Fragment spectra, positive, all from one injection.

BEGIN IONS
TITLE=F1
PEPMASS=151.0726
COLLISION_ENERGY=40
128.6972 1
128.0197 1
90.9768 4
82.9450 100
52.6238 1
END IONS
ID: Composition C7H12NaO2+; not identified further. This ion alone may not settle the call. Some main peaks are unassigned, so the spectrum may be mixed. Retention 0.7 min.

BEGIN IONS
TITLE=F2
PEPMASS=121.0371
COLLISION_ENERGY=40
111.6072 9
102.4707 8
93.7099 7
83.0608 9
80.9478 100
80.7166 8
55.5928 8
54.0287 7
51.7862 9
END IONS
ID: Composition C4H6N2NaO+; not identified further. This ion alone may not settle the call. Some main peaks are unassigned, so the spectrum may be mixed. Retention 0.7 min.

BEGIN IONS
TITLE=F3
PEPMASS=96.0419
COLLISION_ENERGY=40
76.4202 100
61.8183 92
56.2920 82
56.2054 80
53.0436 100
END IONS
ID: Composition C3H7NNaO+; not identified further. This ion alone may not settle the call. Some main peaks are unassigned, so the spectrum may be mixed. Retention 0.7 min.

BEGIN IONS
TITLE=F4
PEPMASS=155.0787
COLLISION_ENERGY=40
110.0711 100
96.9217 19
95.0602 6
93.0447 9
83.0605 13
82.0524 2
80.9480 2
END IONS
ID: Best ion formula, uncertain: C5H12N2NaO2+. The spectrum may be mixed. Retention 0.7 min.

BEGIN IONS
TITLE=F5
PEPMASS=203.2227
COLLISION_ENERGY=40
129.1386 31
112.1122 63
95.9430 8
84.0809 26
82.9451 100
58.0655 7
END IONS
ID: Likely Spermine, NCCCNCCCCNCCCN (C10H26N4, [M+H]+). The spectrum may be mixed. Retention 0.7 min.

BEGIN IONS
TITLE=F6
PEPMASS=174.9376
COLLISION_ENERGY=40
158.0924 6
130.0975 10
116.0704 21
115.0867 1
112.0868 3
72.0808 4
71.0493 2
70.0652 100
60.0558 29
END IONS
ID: Unassigned. The spectrum may be mixed. Retention 0.7 min.

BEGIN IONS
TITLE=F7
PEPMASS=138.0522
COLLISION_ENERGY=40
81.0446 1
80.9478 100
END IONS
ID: Best ion formula, uncertain: C5H9NNaO2+. This ion alone may not settle the call. Some main peaks are unassigned, so the spectrum may be mixed. Retention 0.7 min.

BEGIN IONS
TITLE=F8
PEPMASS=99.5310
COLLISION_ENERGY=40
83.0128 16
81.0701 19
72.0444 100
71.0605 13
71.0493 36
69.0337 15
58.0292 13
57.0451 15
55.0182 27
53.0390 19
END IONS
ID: No confident match or formula. Retention 0.7 min.

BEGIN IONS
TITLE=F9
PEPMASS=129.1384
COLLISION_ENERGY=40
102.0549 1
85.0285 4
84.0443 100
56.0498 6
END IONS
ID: Composition C7H17N2+; not identified further. A better scan would help confirm this. Some main peaks are unassigned, so the spectrum may be mixed. Retention 0.7 min.

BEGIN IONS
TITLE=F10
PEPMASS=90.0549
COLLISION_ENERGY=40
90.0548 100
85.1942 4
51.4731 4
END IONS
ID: Composition C3H8NO2+; not identified further. A better scan would help confirm this. Retention 0.7 min.

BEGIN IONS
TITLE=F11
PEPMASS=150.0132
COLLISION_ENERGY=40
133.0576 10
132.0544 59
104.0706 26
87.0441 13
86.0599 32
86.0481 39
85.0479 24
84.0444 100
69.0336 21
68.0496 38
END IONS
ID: Likely inorganic or metal-containing ion. A better scan would help confirm this. Retention 0.7 min.

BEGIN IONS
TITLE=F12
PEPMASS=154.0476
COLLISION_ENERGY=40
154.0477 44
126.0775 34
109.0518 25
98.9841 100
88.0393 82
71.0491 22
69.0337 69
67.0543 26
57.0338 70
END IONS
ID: Unknown. Retention 0.7 min.

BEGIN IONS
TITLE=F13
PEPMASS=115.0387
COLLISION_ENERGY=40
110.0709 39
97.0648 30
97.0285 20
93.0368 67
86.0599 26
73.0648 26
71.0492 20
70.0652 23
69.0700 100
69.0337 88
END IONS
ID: Mass differences fit CH2O2 to 69.0337. The spectrum may be mixed. Retention 0.7 min.

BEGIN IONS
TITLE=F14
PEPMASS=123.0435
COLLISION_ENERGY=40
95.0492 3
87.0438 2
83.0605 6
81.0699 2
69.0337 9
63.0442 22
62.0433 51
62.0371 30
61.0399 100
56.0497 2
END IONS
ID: Best ion formula, uncertain: C7H7O2+. The call may need more than this one scan. Some main peaks are unassigned, so the spectrum may be mixed. The spectrum may be mixed. Retention 0.8 min.

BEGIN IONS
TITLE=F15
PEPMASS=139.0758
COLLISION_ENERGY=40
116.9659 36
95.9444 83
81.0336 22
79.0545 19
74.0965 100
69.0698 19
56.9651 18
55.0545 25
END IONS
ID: Not annotated. The spectrum may be mixed. Retention 0.8 min.

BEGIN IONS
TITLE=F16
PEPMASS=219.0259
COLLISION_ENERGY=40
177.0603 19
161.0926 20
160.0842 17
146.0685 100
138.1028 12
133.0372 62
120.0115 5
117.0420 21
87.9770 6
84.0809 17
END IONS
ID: No confident match or formula. Retention 0.8 min.

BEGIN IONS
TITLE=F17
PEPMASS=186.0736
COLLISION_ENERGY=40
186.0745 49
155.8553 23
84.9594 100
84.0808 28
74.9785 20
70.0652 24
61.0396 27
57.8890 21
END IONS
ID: Composition C6H13NNaO4+; not identified further. This ion alone may not settle the call. Some main peaks are unassigned, so the spectrum may be mixed. Retention 0.8 min.

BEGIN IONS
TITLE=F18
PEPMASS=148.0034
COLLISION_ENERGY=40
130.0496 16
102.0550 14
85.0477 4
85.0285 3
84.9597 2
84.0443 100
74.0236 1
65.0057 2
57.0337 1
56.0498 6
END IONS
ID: No annotation. The spectrum may be mixed. Retention 0.8 min.

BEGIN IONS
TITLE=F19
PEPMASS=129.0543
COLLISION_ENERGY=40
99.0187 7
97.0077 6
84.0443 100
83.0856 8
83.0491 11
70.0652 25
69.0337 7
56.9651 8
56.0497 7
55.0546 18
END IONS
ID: No annotation. The spectrum may be mixed. Retention 0.8 min.

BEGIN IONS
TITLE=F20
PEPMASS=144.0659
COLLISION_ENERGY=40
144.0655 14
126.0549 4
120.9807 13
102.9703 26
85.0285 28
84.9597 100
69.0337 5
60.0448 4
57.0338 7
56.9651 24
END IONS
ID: Composition C6H10NO3+; not identified further. This ion alone may not settle the call. Some main peaks are unassigned, so the spectrum may be mixed. The spectrum may be mixed. Retention 0.8 min.

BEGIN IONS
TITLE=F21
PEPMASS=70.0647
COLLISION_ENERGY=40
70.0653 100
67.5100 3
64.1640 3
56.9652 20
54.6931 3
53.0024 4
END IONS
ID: Composition C4H8N+; not identified further. May be an in-source fragment. The spectrum may be mixed. Retention 0.8 min.

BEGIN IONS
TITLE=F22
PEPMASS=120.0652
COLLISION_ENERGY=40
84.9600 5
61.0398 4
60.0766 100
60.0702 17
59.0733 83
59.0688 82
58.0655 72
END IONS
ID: Best ion formula, uncertain: C4H10NO3+. The spectrum may be mixed. Retention 0.8 min.

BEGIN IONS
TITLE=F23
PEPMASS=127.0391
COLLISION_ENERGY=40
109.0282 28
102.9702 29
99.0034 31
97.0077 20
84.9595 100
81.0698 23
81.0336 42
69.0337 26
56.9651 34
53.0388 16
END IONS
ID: Best ion formula, uncertain: C6H7O3+. This ion alone may not settle the call. Some main peaks are unassigned, so the spectrum may be mixed. Retention 0.8 min.

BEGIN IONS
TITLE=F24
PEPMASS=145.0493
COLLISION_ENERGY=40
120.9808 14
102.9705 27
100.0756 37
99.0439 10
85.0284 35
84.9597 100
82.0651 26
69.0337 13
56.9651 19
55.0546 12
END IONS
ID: Best ion formula, uncertain: C6H9O4+. Some main peaks are unassigned, so the spectrum may be mixed. Retention 0.8 min.

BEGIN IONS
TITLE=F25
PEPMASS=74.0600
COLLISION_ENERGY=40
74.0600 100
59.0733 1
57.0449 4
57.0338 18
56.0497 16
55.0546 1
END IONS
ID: C3H8NO+; most likely C3H7NO as [M+H]+. No structure assigned. Retention 0.8 min.
Peak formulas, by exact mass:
56.0497 C3H6N+
57.0338 C3H5O+
74.0600 C3H8NO+ precursor
Possible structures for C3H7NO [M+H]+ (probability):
Aminoacetone, CC(=O)CN (0.51)
other (0.49)

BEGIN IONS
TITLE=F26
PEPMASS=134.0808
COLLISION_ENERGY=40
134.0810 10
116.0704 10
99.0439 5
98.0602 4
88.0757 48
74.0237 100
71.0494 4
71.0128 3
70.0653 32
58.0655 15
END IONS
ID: [M+H]+ of C5H11NO3; best candidate, uncertain: 2-amino-4-hydroxypentanoic acid, CC(O)CC(N)C(=O)O. Retention 0.8 min.
Peak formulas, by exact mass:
58.0655 C3H8N+
70.0653 C4H8N+
71.0494 C4H7O+
74.0237 C2H4NO2+
88.0757 C4H10NO+
98.0602 C5H8NO+
99.0439 C5H7O2+
116.0704 C5H10NO2+
134.0810 C5H12NO3+ precursor
Possible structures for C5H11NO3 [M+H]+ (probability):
2-amino-4-hydroxypentanoic acid, CC(O)CC(N)C(=O)O (0.61)
CCC(O)C(N)C(=O)O (0.04)
2-Amino-4-hydroxy-3-methylbutanoic acid, CC(CO)C(N)C(=O)O (0.03)
other (0.32)

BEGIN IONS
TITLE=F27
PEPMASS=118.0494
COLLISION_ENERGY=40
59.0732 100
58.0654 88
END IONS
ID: Best ion formula, uncertain: C4H8NO3+. This ion alone may not settle the call. The spectrum may be mixed. Retention 0.8 min.

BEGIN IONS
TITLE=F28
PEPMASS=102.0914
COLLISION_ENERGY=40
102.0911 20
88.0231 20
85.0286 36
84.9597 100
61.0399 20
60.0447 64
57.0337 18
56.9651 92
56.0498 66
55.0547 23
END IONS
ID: Best ion formula, uncertain: C5H12NO+. The call may need more than this one scan. Some main peaks are unassigned, so the spectrum may be mixed. The spectrum may be mixed. Retention 0.8 min.

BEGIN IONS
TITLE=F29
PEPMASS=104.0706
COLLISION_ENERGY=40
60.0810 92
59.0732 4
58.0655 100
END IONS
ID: C4H10NO2+; most likely C4H9NO2 as [M+H]+. No structure assigned. The spectrum may be mixed. Retention 0.8 min.
Peak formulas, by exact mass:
58.0655 C3H8N+
60.0810 C3H10N+

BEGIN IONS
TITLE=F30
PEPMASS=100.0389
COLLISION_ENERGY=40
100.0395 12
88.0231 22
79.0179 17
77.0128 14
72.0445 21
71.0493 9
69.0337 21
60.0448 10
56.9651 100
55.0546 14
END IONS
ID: Best ion formula, uncertain: C4H6NO2+. Some main peaks are unassigned, so the spectrum may be mixed. The spectrum may be mixed. Retention 0.8 min.

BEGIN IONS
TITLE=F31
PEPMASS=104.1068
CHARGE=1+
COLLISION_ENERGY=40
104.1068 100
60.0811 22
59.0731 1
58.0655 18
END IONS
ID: Tentatively Choline, C[N+](C)(C)CCO or a related isomer (C5H14NO, [M]+). Likely class: Organonitrogen compounds. Retention 0.8 min.
Peak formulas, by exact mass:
58.0655 C3H8N+
60.0811 C3H10N+
104.1068 C5H14NO+ precursor
Possible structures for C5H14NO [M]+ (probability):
Choline, C[N+](C)(C)CCO (0.46)
other (0.54)

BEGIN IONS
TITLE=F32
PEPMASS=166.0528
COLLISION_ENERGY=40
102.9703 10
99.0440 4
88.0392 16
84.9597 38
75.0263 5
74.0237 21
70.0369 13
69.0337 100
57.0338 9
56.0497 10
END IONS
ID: [M+H]+ of C5H11NO3S; best candidate, uncertain: Methionine sulfoxide, C[S+]([O-])CCC(N)C(=O)O. Likely class: Carboxylic acids and derivatives. Retention 0.8 min.
Peak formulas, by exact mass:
56.0497 C3H6N+
57.0338 C3H5O+
69.0337 C4H5O+
74.0237 C2H4NO2+
88.0392 C3H6NO2+
99.0440 C5H7O2+
Possible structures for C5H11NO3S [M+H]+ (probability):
Methionine sulfoxide, C[S+]([O-])CCC(N)C(=O)O (0.57)
other (0.43)

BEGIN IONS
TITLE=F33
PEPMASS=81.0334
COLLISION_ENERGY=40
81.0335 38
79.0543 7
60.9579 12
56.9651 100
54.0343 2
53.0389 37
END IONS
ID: Best ion formula, uncertain: C5H5O+. A better scan would help confirm this. The spectrum may be mixed. Retention 0.9 min.

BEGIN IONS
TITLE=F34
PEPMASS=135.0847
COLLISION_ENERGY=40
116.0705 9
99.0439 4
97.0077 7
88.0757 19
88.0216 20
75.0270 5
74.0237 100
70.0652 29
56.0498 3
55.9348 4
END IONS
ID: C5H12NO3+; most likely C5H11NO3 as [M+H]+. No structure assigned. Likely class: Carboxylic acids and derivatives. What was isolated is the M+1 isotope of that ion. Retention 0.9 min.

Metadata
Organism: Canis lupus familiaris
MS platform: Thermo Q Exactive Orbitrap
Material: serum
Sample: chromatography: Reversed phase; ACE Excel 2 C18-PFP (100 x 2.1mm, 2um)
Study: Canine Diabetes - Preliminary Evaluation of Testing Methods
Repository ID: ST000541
